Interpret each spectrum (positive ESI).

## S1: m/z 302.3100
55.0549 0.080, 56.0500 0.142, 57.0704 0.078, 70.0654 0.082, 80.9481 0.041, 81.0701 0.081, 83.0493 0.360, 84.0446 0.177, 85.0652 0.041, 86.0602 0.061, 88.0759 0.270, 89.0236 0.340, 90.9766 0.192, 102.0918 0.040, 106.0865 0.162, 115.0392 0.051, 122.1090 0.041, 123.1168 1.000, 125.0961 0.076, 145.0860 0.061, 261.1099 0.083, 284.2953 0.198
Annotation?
By mass alone: 89.0236 C3H5O3+, 88.0759 C4H10NO+, 86.0602 C4H8NO+, 84.0446 C4H6NO+, 81.0701 C6H9+, 70.0654 C4H8N+, 57.0704 C4H9+, 56.0500 C3H6N+, 55.0549 C4H7+. Commonly read as 84.0446 (glutamate or glutamine fragment), though other structures fit. tR 224 s.

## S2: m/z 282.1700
57.0704 0.266 C4H9+, 69.0703 0.117 C5H9+, 71.0859 0.163 C5H11+, 80.9480 0.057, 81.0700 0.043 C6H9+, 82.9452 0.116, 83.0857 0.056 C6H11+, 85.1013 0.101 C6H13+, 87.0443 0.124 C4H7O2+, 89.0599 0.279, 97.1014 0.120 C7H13+, 133.0648 0.114 C9H9O+, 133.0862 0.180, 177.0548 0.052, 242.2843 1.000
What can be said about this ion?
Ion C15H24NO4+, likely [M+NH4]+ of C15H20O4; structure open. Estimated probability 0.74. tR 232 s.

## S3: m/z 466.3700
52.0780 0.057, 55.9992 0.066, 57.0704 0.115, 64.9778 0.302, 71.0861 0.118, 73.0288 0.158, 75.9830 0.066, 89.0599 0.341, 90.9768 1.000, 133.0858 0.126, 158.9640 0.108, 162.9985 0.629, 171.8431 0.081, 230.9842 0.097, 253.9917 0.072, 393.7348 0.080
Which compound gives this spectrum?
By mass alone: 89.0599 C4H9O2+, 73.0288 C3H5O2+, 71.0861 C5H11+, 57.0704 C4H9+. Commonly read as 89.0599 (polyethylene glycol unit), though other structures fit. tR 397 s.

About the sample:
Acquired on: Q Exactive
Run type: blank
Method: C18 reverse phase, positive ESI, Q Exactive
Tags: SEED, untargeted metabolomics, fecal
